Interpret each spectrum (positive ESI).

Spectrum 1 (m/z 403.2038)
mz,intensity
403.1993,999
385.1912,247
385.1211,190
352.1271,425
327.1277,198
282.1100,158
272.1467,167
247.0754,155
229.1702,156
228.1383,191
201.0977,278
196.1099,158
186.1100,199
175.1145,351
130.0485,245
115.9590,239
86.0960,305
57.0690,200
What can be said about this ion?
Neutral losses: H2O to 385.1912. Small ions: 86.0960 C5H12N+, 57.0690 C4H9+. Formula: undetermined. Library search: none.

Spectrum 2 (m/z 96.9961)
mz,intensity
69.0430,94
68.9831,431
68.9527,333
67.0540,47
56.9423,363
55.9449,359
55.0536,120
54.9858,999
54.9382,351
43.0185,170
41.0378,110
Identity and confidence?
Likely inorganic or metal-containing ion.

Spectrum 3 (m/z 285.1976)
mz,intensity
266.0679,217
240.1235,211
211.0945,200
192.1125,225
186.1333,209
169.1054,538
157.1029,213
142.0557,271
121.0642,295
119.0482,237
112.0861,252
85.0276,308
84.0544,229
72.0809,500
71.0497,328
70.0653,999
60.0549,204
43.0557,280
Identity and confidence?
Small ions: 84.0544 C3H6N3+, 72.0809 C4H10N+, 71.0497 C4H7O+, 70.0653 C4H8N+. Formula: undetermined. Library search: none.

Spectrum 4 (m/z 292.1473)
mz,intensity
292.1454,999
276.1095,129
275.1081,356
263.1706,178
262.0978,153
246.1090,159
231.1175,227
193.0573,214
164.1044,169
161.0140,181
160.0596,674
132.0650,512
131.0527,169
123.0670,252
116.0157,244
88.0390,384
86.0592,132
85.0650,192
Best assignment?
Small ions: 88.0390 C3H6NO2+, 86.0592 C4H8NO+. Formula: undetermined. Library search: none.

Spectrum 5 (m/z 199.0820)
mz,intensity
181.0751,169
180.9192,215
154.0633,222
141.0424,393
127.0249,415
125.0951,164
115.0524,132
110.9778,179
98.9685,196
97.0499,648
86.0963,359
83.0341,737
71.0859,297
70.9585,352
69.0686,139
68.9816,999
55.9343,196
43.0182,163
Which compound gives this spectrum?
Small ions: 97.0499 C3H5N4+, 69.0686 C5H9+. Formula: undetermined. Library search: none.

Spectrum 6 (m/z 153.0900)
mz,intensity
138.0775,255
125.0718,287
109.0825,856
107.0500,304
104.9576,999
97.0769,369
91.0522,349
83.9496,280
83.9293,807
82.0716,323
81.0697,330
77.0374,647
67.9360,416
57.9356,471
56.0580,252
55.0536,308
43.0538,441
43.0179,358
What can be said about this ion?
Small ions: 125.0718 C6H9N2O+, 107.0500 C7H7O+, 97.0769 C5H9N2+, 81.0697 C6H9+, 55.0536 C4H7+, 43.0538 C3H7+, 43.0179 C2H3O+. Formula: undetermined. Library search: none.

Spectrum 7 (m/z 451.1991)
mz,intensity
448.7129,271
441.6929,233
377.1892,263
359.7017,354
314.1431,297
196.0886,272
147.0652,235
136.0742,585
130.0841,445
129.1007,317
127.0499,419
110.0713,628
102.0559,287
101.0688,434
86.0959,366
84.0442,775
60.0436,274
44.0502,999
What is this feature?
Small ions: 102.0559 C4H8NO2+, 86.0959 C5H12N+, 84.0442 C4H6NO+, 60.0436 C2H6NO+, 44.0502 C2H6N+. Formula: undetermined. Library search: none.

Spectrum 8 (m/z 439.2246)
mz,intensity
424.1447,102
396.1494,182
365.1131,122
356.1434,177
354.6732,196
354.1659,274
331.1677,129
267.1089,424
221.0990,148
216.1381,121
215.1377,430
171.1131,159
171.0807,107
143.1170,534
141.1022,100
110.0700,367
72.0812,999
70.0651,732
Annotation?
Small ions: 72.0812 C4H10N+, 70.0651 C4H8N+. Formula: undetermined. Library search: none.

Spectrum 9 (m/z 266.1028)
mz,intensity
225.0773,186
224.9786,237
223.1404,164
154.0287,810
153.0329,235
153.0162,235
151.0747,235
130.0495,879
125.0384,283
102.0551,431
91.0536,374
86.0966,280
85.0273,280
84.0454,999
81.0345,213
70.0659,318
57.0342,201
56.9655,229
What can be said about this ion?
[M+H]+ of C13H15NO5; a weak lead is N-Phenylacetylglutamic acid, O=C(O)CCC(NC(=O)Cc1ccccc1)C(=O)O or something close to it.
Assigned peaks: 151.0747 C9H11O2+ | 130.0495 C5H8NO3+ | 102.0551 C4H8NO2+ | 91.0536 C7H7+ | 86.0966 C5H12N+ | 85.0273 C4H5O2+ | 84.0454 C4H6NO+ | 81.0345 C5H5O+ | 70.0659 C4H8N+ | 57.0342 C3H5O+
Chance of each structure for C13H15NO5 [M+H]+: N-Phenylacetylglutamic acid, O=C(O)CCC(NC(=O)Cc1ccccc1)C(=O)O: 0.50 | 2-(2-Phenylacetoxy)propionylglycine, CCC(=O)NC(OC(=O)Cc1ccccc1)C(=O)O: 0.09 | 2-amino-5-oxo-5-(2-phenylacetyl)oxypentanoic acid, NC(CCC(=O)OC(=O)Cc1ccccc1)C(=O)O: 0.03 | not listed: 0.38

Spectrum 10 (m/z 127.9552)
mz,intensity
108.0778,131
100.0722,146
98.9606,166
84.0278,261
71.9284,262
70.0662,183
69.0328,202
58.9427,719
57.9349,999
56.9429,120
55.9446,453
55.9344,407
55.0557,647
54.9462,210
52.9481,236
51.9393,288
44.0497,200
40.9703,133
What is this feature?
Formula: undetermined. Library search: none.

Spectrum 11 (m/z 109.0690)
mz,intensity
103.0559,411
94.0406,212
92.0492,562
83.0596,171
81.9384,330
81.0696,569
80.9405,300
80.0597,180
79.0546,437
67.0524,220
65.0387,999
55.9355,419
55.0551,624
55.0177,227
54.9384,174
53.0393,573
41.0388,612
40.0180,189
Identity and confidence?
Formula: undetermined. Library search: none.

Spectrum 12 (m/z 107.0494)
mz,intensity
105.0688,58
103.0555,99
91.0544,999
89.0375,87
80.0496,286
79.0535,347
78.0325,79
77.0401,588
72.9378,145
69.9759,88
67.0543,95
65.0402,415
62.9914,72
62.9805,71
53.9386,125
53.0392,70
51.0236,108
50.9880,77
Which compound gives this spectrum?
Ion formula probably C7H7O+. This spectrum alone may not be enough to confirm it.

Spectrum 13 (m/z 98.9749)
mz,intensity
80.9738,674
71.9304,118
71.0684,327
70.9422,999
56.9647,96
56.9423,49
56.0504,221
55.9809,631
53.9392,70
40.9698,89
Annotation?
Likely inorganic or metal-containing ion.

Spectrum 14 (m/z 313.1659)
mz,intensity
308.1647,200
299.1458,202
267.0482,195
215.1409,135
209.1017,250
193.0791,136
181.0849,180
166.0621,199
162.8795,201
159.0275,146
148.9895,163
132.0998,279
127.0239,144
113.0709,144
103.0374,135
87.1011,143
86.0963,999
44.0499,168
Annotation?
Small ions: 113.0709 C5H9N2O+, 86.0963 C5H12N+, 44.0499 C2H6N+. Candidate ion formulas, none certain: C17H21N4O2+, score 0.19. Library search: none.

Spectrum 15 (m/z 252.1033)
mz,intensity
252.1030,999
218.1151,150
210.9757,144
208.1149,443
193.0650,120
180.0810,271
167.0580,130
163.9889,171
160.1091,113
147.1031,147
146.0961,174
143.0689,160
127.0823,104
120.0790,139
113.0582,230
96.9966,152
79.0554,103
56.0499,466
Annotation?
Neutral losses: H2S to 218.1151. Small ions: 146.0961 C10H12N+, 56.0499 C3H6N+. Formula: undetermined. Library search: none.

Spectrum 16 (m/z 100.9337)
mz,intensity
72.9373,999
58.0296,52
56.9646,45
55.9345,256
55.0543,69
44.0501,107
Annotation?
Formula: undetermined. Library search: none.

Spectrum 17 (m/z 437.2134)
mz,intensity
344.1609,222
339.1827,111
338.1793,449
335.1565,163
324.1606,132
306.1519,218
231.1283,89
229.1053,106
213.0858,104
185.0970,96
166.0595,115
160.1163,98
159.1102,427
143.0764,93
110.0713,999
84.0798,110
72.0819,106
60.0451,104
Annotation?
Small ions: 84.0798 C5H10N+, 60.0451 C2H6NO+. Formula: undetermined. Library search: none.

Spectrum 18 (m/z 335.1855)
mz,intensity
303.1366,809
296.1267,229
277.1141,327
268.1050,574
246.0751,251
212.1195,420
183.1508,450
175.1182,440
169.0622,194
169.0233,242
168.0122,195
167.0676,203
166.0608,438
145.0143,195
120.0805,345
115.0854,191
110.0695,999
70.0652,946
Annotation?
Small ions: 120.0805 C8H10N+, 115.0854 C5H11N2O+, 70.0652 C4H8N+. Formula: undetermined. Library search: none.

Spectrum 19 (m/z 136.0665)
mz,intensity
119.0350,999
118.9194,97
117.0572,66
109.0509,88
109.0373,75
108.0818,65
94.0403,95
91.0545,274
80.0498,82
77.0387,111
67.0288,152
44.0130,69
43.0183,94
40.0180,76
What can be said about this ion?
Formula: undetermined. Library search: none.

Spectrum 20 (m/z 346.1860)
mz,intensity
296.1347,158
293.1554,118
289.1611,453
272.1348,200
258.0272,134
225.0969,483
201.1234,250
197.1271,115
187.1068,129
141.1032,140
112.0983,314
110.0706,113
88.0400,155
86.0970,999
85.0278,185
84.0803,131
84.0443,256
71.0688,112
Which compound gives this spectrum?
Small ions: 141.1032 C7H13N2O+, 88.0400 C3H6NO2+, 86.0970 C5H12N+, 85.0278 C4H5O2+, 84.0803 C5H10N+, 84.0443 C4H6NO+. Formula: undetermined. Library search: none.

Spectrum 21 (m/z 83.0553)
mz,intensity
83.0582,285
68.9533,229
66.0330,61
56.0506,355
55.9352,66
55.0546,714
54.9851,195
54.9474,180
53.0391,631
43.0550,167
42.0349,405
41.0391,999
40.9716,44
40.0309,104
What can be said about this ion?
Formula: undetermined. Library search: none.

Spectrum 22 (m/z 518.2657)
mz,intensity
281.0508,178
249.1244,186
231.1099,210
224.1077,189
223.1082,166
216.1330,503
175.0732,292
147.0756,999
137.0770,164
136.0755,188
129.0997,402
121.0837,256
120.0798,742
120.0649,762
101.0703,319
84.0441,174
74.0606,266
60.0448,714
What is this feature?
Small ions: 147.0756 C5H11N2O3+, 120.0649 C4H10NO3+, 101.0703 C4H9N2O+, 84.0441 C4H6NO+, 74.0606 C3H8NO+, 60.0448 C2H6NO+. Formula: undetermined. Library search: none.

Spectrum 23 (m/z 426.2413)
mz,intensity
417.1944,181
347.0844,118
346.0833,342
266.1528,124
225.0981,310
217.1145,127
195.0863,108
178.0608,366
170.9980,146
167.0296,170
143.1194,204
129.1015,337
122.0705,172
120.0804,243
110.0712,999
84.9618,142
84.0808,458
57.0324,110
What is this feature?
Small ions: 120.0804 C8H10N+, 84.0808 C5H10N+, 57.0324 C3H5O+. Formula: undetermined. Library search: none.

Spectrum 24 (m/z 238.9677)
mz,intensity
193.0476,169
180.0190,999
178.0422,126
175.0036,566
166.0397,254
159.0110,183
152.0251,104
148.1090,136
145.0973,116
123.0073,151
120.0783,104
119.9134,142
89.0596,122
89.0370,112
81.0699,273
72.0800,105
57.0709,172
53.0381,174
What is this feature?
Ion formula probably C6H7O6S2+. Some main peaks are unassigned, so the spectrum may be mixed.

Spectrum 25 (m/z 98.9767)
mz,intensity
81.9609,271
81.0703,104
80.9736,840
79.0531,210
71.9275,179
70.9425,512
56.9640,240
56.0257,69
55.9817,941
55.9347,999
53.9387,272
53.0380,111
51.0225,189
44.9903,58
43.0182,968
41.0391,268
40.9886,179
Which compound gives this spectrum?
Likely inorganic or metal-containing ion.

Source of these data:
Species: Homo sapiens
MS platform: 6545 Q-TOF LC/MS
Title: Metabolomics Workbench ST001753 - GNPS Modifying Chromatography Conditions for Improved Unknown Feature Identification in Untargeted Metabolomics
